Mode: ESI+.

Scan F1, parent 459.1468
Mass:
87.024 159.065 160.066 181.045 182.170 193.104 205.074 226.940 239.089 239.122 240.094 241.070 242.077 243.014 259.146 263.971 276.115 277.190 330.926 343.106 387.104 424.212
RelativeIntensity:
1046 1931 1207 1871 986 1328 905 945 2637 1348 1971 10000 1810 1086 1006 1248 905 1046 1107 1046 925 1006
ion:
- [C7H11O4+] - - - - - - [C10H16NaO5+] - - - - [C9H7O8+] - - - - - - - -
Result: Ion formula C18H28NaO12+; adduct and structure open. A better scan would help confirm this. Eluted at 214 s.

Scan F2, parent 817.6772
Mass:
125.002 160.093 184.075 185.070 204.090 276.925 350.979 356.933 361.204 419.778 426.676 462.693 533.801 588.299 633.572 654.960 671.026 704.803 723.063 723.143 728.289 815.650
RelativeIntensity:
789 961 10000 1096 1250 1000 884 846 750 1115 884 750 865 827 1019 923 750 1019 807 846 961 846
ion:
- - [C12H10NO+] [C11H9N2O+] - - - - - - - - - - - - - - - - - -
Result: Tentative composition C46H94N2O7P+. Eluted at 398 s.

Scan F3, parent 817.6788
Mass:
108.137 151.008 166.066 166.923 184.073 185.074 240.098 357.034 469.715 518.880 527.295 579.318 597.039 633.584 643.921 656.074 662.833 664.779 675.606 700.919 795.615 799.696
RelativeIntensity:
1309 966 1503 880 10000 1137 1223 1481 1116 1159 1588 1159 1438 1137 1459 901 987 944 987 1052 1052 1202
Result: Likely the lipid PC O-38:2 (C46H90NO7P, [M+NH4]+). Eluted at 400 s.

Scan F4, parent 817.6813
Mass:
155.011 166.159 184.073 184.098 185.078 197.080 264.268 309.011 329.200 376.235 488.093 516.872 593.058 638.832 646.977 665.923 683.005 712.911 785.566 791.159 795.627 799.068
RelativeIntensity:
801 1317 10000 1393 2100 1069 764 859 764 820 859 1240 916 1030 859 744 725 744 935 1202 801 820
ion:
[C3H8O5P+] [C11H20N+] [C5H15NO4P+] [C9H14NO3+] - [C10H13O4+] [C18H34N+] - - - - - - - - - - - - - - -
Result: Likely the lipid PC O-38:2 (C46H90NO7P, [M+NH4]+). Eluted at 405 s.

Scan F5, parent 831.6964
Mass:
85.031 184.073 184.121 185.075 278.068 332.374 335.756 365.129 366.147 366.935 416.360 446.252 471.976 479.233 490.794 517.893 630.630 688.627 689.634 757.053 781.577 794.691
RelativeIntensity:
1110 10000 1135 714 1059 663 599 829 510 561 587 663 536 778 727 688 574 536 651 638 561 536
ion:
- [C5H15NO4P+] - - - - - - - - - - - - - - - [C44H82NO4+] - - - -
Result: Likely the lipid SM 42:1;O3 (C47H95N2O7P, [M+H]+). Eluted at 437 s.

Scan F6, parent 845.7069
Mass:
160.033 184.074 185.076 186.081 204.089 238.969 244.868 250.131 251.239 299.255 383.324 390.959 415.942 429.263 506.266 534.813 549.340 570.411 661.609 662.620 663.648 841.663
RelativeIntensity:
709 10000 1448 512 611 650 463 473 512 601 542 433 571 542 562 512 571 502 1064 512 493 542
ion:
- [C5H15NO4P+] - - - - - - [C17H31O+] - [C22H43N2O3+] - - - - - - - - - [C47H83O+] -
Result: Tentatively the lipid PC O-40:2 (C48H94NO7P, [M+NH4]+). Eluted at 512 s.

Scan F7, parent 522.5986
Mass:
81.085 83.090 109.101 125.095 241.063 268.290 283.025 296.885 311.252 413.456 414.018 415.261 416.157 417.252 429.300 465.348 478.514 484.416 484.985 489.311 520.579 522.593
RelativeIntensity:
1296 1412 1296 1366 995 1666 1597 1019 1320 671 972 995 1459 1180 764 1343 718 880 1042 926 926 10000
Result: Tentative composition C36H76N+. Some main peaks are unassigned, so the spectrum may be mixed. Eluted at 524 s.

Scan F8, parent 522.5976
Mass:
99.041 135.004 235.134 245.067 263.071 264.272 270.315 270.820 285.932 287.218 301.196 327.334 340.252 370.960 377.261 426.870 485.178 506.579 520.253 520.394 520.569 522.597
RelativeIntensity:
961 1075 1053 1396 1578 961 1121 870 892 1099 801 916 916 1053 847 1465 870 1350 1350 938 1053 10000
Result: Tentative composition C36H76N+. Eluted at 539 s.

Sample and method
Source given for the study: Homo sapiens
Instrument: maXis
Preparation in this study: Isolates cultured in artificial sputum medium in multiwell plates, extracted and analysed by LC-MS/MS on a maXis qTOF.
Medium: artificial sputum medium
Material: culture
Study: CF Strains ASM Media
Accession: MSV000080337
